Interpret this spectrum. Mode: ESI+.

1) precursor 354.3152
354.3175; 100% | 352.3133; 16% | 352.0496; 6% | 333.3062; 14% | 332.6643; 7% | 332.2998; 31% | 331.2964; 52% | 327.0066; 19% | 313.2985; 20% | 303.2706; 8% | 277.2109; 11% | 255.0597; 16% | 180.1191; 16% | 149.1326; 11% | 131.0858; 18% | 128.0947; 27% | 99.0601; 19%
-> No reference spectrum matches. No formula scored well. Fragments with one fitting formula: 149.1326 C11H17+, 131.0858 C10H11+. Retention time: 417 s.

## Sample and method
MS platform: maXis
Study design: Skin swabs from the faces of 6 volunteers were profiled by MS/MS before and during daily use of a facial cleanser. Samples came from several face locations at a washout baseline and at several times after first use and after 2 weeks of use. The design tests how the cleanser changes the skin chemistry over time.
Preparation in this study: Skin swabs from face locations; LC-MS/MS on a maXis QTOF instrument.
Run type: pooled QC
Study: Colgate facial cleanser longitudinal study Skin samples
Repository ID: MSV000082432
